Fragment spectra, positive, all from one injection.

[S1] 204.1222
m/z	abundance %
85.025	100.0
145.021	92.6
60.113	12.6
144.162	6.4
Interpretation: Ion formula probably C9H18NO4+. This scan alone may not settle the call. Much of the strong signal is not assigned to this ion. Observed at 2.0 min.

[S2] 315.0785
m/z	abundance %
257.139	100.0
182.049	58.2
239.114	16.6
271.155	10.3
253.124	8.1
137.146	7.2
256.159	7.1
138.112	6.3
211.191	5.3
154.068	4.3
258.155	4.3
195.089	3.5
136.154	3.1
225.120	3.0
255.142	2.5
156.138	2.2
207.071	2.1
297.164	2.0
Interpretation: Composition C10H16N2NaO8+; not identified further. This scan alone may not settle the call. Much of the strong signal is not assigned to this ion. Observed at 2.0 min.

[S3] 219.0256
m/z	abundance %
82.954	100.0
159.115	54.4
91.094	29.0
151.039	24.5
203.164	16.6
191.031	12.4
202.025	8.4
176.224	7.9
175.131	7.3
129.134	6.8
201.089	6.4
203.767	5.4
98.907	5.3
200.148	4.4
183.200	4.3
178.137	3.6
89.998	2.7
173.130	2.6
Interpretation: Likely inorganic or metal-containing ion. This scan alone may not settle the call. Observed at 2.0 min.

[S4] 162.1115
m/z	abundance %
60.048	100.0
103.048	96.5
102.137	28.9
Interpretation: Ion formula probably C7H16NO3+. This scan alone may not settle the call. Much of the strong signal is not assigned to this ion. Observed at 2.1 min.

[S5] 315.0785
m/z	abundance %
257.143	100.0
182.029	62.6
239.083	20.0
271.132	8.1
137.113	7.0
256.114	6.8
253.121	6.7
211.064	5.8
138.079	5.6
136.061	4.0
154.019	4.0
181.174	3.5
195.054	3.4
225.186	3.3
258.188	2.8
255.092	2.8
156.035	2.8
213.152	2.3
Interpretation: Ion formula probably C10H16N2NaO8+. This scan alone may not settle the call. Much of the strong signal is not assigned to this ion. Observed at 2.7 min.

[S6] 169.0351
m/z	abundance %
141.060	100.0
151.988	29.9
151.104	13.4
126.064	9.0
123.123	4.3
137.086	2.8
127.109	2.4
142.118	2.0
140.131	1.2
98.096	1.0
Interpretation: Ion formula probably C5H5N4O3+. This scan alone may not settle the call. Much of the strong signal is not assigned to this ion. Observed at 3.5 min.

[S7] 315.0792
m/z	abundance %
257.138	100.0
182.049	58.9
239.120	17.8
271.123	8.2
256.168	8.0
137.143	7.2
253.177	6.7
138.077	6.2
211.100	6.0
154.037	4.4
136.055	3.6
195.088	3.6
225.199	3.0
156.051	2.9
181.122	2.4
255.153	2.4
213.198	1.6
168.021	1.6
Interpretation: Composition C10H16N2NaO8+; not identified further. This scan alone may not settle the call. Much of the strong signal is not assigned to this ion. Observed at 3.9 min.

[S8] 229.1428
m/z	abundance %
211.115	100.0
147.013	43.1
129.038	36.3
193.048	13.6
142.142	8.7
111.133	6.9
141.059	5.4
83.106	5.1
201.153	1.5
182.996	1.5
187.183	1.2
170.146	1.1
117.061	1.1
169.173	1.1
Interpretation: Ion formula probably C12H21O4+. This scan alone may not settle the call. Much of the strong signal is not assigned to this ion. Observed at 4.9 min.

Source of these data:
Organism or sample type: Homo sapiens
Acquired on: LTQ Orbitrap Velos (Thermo Scientific)
Sample: material: maternal plasma
Title: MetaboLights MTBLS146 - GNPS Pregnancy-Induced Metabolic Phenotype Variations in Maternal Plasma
